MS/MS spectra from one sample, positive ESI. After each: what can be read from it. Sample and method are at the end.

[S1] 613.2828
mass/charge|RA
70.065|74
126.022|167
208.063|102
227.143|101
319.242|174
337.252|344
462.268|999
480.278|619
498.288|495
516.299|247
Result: The ion is C26H49N2O10S2+. Observed at 12.4 min. Collision energy 30.

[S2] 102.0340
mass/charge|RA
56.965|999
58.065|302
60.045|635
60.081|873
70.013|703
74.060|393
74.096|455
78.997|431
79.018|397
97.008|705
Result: Unassigned. The spectrum may be mixed. Observed at 12.4 min. Collision energy 30.

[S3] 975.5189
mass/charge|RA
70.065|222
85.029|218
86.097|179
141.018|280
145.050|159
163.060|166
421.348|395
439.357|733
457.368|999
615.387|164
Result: Small ions: 163.060 C6H11O5+, 145.050 C6H9O4+, 141.018 C6H5O4+, 86.097 C5H12N+, 85.029 C4H5O2+, 70.065 C4H8N+. Often a marker: 163.060 (hexose oxonium), 86.097 (leucine or isoleucine immonium), 70.065 (proline immonium); isomers are possible. Observed at 12.4 min. Collision energy 30.

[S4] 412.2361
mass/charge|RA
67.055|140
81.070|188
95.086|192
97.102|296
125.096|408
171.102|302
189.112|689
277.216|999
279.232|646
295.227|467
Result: Tentative composition C18H38NO7S+. Confidence 0.72. Observed at 12.5 min. Collision energy 30.
Peak formulas, by exact mass: m/z 67.055 C5H7+ | m/z 81.070 C6H9+ | m/z 95.086 C7H11+ | m/z 97.102 C7H13+ | m/z 125.096 C8H13O+ | m/z 171.102 C9H15O3+ | m/z 189.112 C9H17O4+

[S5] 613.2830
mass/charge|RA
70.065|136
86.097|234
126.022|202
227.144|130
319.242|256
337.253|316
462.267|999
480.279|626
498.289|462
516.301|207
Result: The ion is C26H49N2O10S2+. Observed at 12.5 min. Collision energy 30.

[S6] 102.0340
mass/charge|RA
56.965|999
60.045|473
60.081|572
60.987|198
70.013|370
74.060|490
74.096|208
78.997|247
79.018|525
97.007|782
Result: No confident match or formula. The spectrum may be mixed. Observed at 12.5 min. Collision energy 30.

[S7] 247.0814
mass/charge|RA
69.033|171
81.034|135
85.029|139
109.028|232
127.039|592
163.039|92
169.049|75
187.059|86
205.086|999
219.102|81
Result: The ion is C10H15O7+. This scan alone may not settle the call. Confidence 0.97. Observed at 12.5 min. Collision energy 30.
Peak formulas, by exact mass: m/z 69.033 C4H5O+ | m/z 81.034 C5H5O+ | m/z 85.029 C4H5O2+ | m/z 109.028 C6H5O2+ | m/z 127.039 C6H7O3+ | m/z 163.039 C9H7O3+ loss of CH8O4 | m/z 169.049 C8H9O4+ loss of C2H6O3 | m/z 187.059 C8H11O5+ loss of C2H4O2
Candidates, with the chance of each: CC(=O)OC1C2COC(O2)C(OC(C)=O)C1O as [M+H]+: 9% | cellulose acetate, CC(=O)OCC1OC(O)C(OC(C)=O)C(O)C1O as [M+H-H2O]+: 4% | CC(=O)OC1C2OCC(O2)C(O)C1OC(C)=O as [M+H]+: 4% | CC(=O)OCC1OC(O)(COC(C)=O)C(O)C1O as [M+H-H2O]+: 4% | none of these: 79%

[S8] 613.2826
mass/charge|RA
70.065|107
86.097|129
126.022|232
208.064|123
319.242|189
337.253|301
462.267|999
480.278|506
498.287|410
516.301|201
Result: The ion is C26H49N2O10S2+. Likely class: Steroids and steroid derivatives. Confidence 0.93. Observed at 12.5 min. Collision energy 30.
Peak formulas, by exact mass: m/z 70.065 C4H8N+ | m/z 86.097 C5H12N+ | m/z 126.022 C2H8NO3S+ | m/z 208.064 C7H14NO4S+ | m/z 516.301 C26H46NO7S+ loss of H3NO3S

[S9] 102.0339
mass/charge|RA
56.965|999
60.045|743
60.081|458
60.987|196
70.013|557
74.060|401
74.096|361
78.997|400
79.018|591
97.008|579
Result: Unknown. The spectrum may be mixed. Observed at 12.6 min. Collision energy 30.

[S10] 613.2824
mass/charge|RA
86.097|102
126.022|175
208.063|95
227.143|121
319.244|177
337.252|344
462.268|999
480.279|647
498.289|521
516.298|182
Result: The ion is C26H49N2O10S2+. Observed at 12.6 min. Collision energy 30.

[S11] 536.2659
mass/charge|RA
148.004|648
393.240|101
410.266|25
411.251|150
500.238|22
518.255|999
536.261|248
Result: Tentatively CC(CCC(=O)NCCS(=O)(=O)O)C1CCC2C3C(O)CC4CC(O)CCC4(C)C3CC(=O)C12C or a related isomer (C26H43NO7S, [M+Na]+). Likely class: Steroids and steroid derivatives. Confidence 0.62. Observed at 12.6 min. Collision energy 30.
Peak formulas, by exact mass: m/z 411.251 C24H36NaO4+ | m/z 518.255 C26H41NNaO6S+ loss of H2O | m/z 536.261 precursor

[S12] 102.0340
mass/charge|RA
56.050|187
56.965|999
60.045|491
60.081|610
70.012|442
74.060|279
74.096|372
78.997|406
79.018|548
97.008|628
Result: No annotation. The spectrum may be mixed. Observed at 12.6 min. Collision energy 30.

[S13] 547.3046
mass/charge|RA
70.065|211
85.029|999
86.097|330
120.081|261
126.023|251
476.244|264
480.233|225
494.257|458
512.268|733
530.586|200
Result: Precursor loses H2O + NH3 to 512.268. Small ions: 120.081 C8H10N+, 86.097 C5H12N+, 85.029 C4H5O2+, 70.065 C4H8N+. Often a marker: 120.081 (phenylalanine immonium), 86.097 (leucine or isoleucine immonium), 70.065 (proline immonium); isomers are possible. Ranked ion formulas (unconfirmed): C26H47N2O8S+ (score 0.47, explains 71%). Observed at 12.7 min. Collision energy 30.

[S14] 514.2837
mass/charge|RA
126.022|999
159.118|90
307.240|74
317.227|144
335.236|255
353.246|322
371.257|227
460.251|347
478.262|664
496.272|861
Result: Tentatively 7-oxo-taurodeoxycholate, CC(CCC(=O)NCCS(=O)(=O)O)C1CCC2C3C(=O)CC4CC(O)CCC4(C)C3CC(O)C12C or a related isomer (C26H43NO7S, [M+H]+). Likely class: Steroids and steroid derivatives. Confidence 0.51. Observed at 12.7 min. Collision energy 30.
Peak formulas, by exact mass: m/z 126.022 C2H8NO3S+ | m/z 159.118 C12H15+ | m/z 317.227 C24H29+ | m/z 371.257 C24H35O3+ | m/z 460.251 C26H38NO4S+ loss of 3 H2O | m/z 478.262 C26H40NO5S+ loss of 2 H2O | m/z 496.272 C26H42NO6S+ loss of H2O
Candidates for C26H43NO7S [M+H]+, with the chance of each: 7-oxo-taurodeoxycholate, CC(CCC(=O)NCCS(=O)(=O)O)C1CCC2C3C(=O)CC4CC(O)CCC4(C)C3CC(O)C12C: 18% | CC(CCC(=O)NCCS(=O)(=O)O)C1CCC2C3C(=O)C(O)C4CC(O)CCC4(C)C3CCC12C (in silico): 6% | none of these: 76%

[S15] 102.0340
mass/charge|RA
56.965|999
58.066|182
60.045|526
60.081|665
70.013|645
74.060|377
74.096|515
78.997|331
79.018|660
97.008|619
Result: No confident match or formula. The spectrum may be mixed. Observed at 12.7 min. Collision energy 30.

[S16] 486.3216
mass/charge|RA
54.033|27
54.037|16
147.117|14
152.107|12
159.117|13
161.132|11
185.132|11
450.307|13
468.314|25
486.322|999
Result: Tentative composition C29H44NO5+. Confidence 0.89. Observed at 12.7 min. Collision energy 30.
Peak formulas, by exact mass: m/z 54.033 C3H4N+ | m/z 147.117 C11H15+ | m/z 152.107 C9H14NO+ | m/z 159.117 C12H15+ | m/z 161.132 C12H17+ | m/z 185.132 C14H17+ | m/z 486.322 precursor
Candidates for C29H43NO5 [M+H]+, with the chance of each: CC1CC(=O)C2CC(O)C3C(C)(CC45OC(=O)CC3(C)C4(C)CCC34CC(C)CC(CN35)O4)C2C1: 16% | CC12CCC3C(CCC4(O)CC(O)CCC34C=NC3CCCCC3)C1(O)CCC2C1=CC(=O)OC1: 11% | CC12CCC(C(N)(C(=O)O)C(C)(C)O)CC1CCC1C2CCC2(C)C(c3ccc(=O)oc3)CCC12: 5% | none of these: 68%

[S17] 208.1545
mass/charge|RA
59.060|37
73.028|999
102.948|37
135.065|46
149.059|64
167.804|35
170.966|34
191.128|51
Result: [M+NH4]+ of C9H18O4; best candidate, uncertain: 2-(2-butoxyethoxy)ethyl formate, CCCCOCCOCCOC=O. Likely class: Carboxylic acids and derivatives. Confidence 0.67. Observed at 12.7 min. Collision energy 30.
Peak formulas, by exact mass: m/z 73.028 C3H5O2+ | m/z 135.065 C5H11O4+ loss of C4H11N | m/z 191.128 C9H19O4+ loss of NH3
Candidates for C9H18O4 [M+NH4]+, with the chance of each: 2-(2-butoxyethoxy)ethyl formate, CCCCOCCOCCOC=O: 67% | none of these: 33%

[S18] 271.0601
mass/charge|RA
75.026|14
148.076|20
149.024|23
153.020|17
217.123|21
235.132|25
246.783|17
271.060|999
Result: Tentative composition C15H11O5+. Observed at 12.7 min. Collision energy 30.

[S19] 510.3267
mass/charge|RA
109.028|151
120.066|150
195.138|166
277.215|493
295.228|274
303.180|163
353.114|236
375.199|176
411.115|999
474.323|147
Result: Tentative composition C24H48NO10+. This scan alone may not settle the call. Observed at 12.8 min. Collision energy 30.

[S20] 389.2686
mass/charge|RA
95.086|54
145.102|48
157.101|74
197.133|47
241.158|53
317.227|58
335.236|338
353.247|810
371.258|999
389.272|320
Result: C24H37O4+; most likely C24H36O4 as [M+H]+. No structure assigned. Likely class: Steroids and steroid derivatives. Confidence 0.87. Observed at 12.8 min. Collision energy 30.
Peak formulas, by exact mass: m/z 95.086 C7H11+ | m/z 145.102 C11H13+ | m/z 157.101 C12H13+ | m/z 197.133 C15H17+ | m/z 241.158 C17H21O+ | m/z 317.227 C24H29+ loss of H8O4 | m/z 353.247 C24H33O2+ loss of 2 H2O | m/z 371.258 C24H35O3+ loss of H2O | m/z 389.272 precursor
Candidates for C24H36O4 [M+H]+, with the chance of each: 3,12-Diketocholanic acid, CC(CCC(=O)O)C1CCC2C3CCC4CC(=O)CCC4(C)C3CC(=O)C12C: 50% | 3,7-Diketocholanic acid, CC(CCC(=O)O)C1CCC2C3C(=O)CC4CC(=O)CCC4(C)C3CCC12C: 4% | none of these: 46%

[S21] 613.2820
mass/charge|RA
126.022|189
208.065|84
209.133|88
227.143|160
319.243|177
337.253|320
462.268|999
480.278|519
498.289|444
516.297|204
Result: The ion is C26H49N2O10S2+. This scan alone may not settle the call. Observed at 12.8 min. Collision energy 30.

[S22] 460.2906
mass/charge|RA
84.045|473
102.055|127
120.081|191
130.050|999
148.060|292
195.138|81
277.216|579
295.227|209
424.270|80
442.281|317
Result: C23H42NO8+; most likely C23H41NO8 as [M+H]+. No structure assigned. Likely class: Carboxylic acids and derivatives. Confidence 0.86. Observed at 12.8 min. Collision energy 30.
Peak formulas, by exact mass: m/z 84.045 C4H6NO+ | m/z 102.055 C4H8NO2+ | m/z 120.081 C8H10N+ | m/z 130.050 C5H8NO3+ | m/z 148.060 C5H10NO4+ | m/z 195.138 C12H19O2+ | m/z 277.216 C18H29O2+ | m/z 295.227 C18H31O3+ | m/z 424.270 C23H38NO6+ loss of 2 H2O | m/z 442.281 C23H40NO7+ loss of H2O
Candidates for C23H41NO8 [M+H]+, with the chance of each: O=C(O)CCCCCCCC(O)CCCCCCCCC(=O)NC(CCC(=O)O)C(=O)O (in silico): 13% | CCCCCCCCC1OOC(CCCCCCCC(=O)NC(CCC(=O)O)C(=O)O)O1 (in silico): 3% | none of these: 84%

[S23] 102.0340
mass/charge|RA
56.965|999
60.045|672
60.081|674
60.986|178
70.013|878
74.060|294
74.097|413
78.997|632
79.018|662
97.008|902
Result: Unassigned. The spectrum may be mixed. Observed at 12.8 min. Collision energy 30.

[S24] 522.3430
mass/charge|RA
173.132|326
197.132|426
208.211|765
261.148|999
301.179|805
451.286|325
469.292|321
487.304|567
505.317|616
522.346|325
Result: Tentative composition C29H48NO7+. This scan alone may not settle the call. Confidence 0.90. Observed at 12.8 min. Collision energy 30.
Peak formulas, by exact mass: m/z 173.132 C13H17+ | m/z 197.132 C15H17+ | m/z 261.148 C16H21O3+ | m/z 301.179 C19H25O3+ | m/z 451.286 C29H39O4+ loss of H9NO3 | m/z 487.304 C29H43O6+ loss of H2O + NH3 | m/z 505.317 C29H45O7+ loss of NH3 | m/z 522.346 precursor

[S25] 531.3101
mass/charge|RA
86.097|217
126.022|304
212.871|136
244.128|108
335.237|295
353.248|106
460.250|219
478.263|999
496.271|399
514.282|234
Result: C26H47N2O7S+; most likely C26H43NO7S as [M+NH4]+. No structure assigned. Likely class: Steroids and steroid derivatives. Confidence 0.90. Observed at 12.8 min. Collision energy 30.
Peak formulas, by exact mass: m/z 86.097 C5H12N+ | m/z 126.022 C2H8NO3S+ | m/z 244.128 C16H20S+• | m/z 460.250 C23H40O7S+• | m/z 478.263 C26H40NO5S+ loss of 2 H2O + NH3
Candidates for C26H43NO7S [M+NH4]+, with the chance of each: CC(CCC(=O)NCCS(=O)(=O)O)C1CCC2C3C(=O)C(O)C4CC(O)CCC4(C)C3CCC12C (in silico): 14% | 7-oxo-taurodeoxycholate, CC(CCC(=O)NCCS(=O)(=O)O)C1CCC2C3C(=O)CC4CC(O)CCC4(C)C3CC(O)C12C: 14% | none of these: 72%

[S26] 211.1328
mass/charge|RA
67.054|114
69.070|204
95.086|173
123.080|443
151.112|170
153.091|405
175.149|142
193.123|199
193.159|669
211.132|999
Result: The ion is C12H19O3+. Confidence 1.00. Observed at 12.8 min. Collision energy 30.
Peak formulas, by exact mass: m/z 67.054 C5H7+ | m/z 69.070 C5H9+ | m/z 95.086 C7H11+ | m/z 123.080 C8H11O+ loss of C4H8O2 | m/z 151.112 C10H15O+ loss of C2H4O2 | m/z 153.091 C9H13O2+ loss of C3H6O | m/z 193.123 C12H17O2+ loss of H2O | m/z 211.132 precursor

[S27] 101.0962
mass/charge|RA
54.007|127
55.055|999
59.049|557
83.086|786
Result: C6H13O+; most likely C6H12O as [M+H]+. No structure assigned. Confidence 0.73. Observed at 12.8 min. Collision energy 30.
Peak formulas, by exact mass: m/z 55.055 C4H7+ loss of C2H6O | m/z 59.049 C3H7O+ loss of C3H6 | m/z 83.086 C6H11+ loss of H2O

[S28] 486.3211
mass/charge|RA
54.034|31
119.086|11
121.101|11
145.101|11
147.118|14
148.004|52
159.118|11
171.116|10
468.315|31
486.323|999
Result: Tentative composition C29H44NO5+. Confidence 0.72. Observed at 12.8 min. Collision energy 30.
Peak formulas, by exact mass: m/z 54.034 C3H4N+ | m/z 119.086 C9H11+ | m/z 121.101 C9H13+ | m/z 145.101 C11H13+ | m/z 147.118 C11H15+ | m/z 159.118 C12H15+ | m/z 171.116 C13H15+ | m/z 486.323 precursor
Candidates for C29H43NO5 [M+H]+, with the chance of each: CC1CC(=O)C2CC(O)C3C(C)(CC45OC(=O)CC3(C)C4(C)CCC34CC(C)CC(CN35)O4)C2C1: 34% | CC(=O)OC1CCC2(C)C(=CCC3C2CCC2(C)C3CC(OC(C)=O)C2C(C)C(=O)C=C(C)N)C1: 4% | none of these: 62%

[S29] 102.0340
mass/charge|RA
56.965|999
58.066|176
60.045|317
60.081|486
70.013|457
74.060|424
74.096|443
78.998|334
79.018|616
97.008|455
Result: Not annotated. The spectrum may be mixed. Observed at 12.9 min. Collision energy 30.

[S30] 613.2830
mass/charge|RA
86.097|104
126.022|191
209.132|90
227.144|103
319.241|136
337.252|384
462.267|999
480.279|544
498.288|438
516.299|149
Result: The ion is C26H49N2O10S2+. Observed at 12.9 min. Collision energy 30.

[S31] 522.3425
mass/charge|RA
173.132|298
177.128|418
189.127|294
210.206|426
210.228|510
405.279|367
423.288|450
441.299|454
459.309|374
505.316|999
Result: Tentative composition C29H48NO7+. Confidence 0.79. Observed at 12.9 min. Collision energy 30.
Peak formulas, by exact mass: m/z 173.132 C13H17+ | m/z 177.128 C12H17O+ | m/z 189.127 C13H17O+ | m/z 405.279 C28H37O2+ | m/z 441.299 C28H41O4+ loss of CH7NO3 | m/z 505.316 C29H45O7+ loss of NH3

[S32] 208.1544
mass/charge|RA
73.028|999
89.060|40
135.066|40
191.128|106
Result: [M+NH4]+ of C9H18O4; best candidate, uncertain: 2-(2-butoxyethoxy)ethyl formate, CCCCOCCOCCOC=O. Likely class: Carboxylic acids and derivatives. Confidence 0.69. Observed at 12.9 min. Collision energy 30.
Peak formulas, by exact mass: m/z 73.028 C3H5O2+ | m/z 89.060 C4H9O2+ | m/z 135.066 C5H11O4+ loss of C4H11N | m/z 191.128 C9H19O4+ loss of NH3
Candidates for C9H18O4 [M+NH4]+, with the chance of each: 2-(2-butoxyethoxy)ethyl formate, CCCCOCCOCCOC=O: 69% | none of these: 31%

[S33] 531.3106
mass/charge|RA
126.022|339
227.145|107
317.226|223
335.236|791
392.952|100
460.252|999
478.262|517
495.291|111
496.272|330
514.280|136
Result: C26H47N2O7S+; most likely C26H43NO7S as [M+NH4]+. No structure assigned. Likely class: Steroids and steroid derivatives. Confidence 0.96. Observed at 12.9 min. Collision energy 30.
Peak formulas, by exact mass: m/z 126.022 C2H8NO3S+ | m/z 460.252 C26H38NO4S+ loss of H9NO3 | m/z 478.262 C26H40NO5S+ loss of 2 H2O + NH3 | m/z 496.272 C26H42NO6S+ loss of H2O + NH3
Candidates for C26H43NO7S [M+NH4]+, with the chance of each: 7-oxo-taurodeoxycholate, CC(CCC(=O)NCCS(=O)(=O)O)C1CCC2C3C(=O)CC4CC(O)CCC4(C)C3CC(O)C12C: 30% | none of these: 70%

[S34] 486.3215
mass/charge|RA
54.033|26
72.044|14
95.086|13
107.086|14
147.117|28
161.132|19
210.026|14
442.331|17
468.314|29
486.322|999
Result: C29H44NO5+; most likely C29H43NO5 as [M+H]+. No structure assigned. Confidence 0.76. Observed at 12.9 min. Collision energy 30.
Peak formulas, by exact mass: m/z 54.033 C3H4N+ | m/z 72.044 C3H6NO+ | m/z 95.086 C7H11+ | m/z 107.086 C8H11+ | m/z 147.117 C11H15+ | m/z 161.132 C12H17+ | m/z 442.331 C28H44NO3+ loss of CO2 | m/z 486.322 precursor

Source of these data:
MS platform: Thermo Q Exactive Orbitrap
Preparation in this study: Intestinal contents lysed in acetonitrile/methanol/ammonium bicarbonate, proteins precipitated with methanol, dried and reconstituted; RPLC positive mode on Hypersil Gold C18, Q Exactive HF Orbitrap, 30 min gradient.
Run type: pooled QC
Sample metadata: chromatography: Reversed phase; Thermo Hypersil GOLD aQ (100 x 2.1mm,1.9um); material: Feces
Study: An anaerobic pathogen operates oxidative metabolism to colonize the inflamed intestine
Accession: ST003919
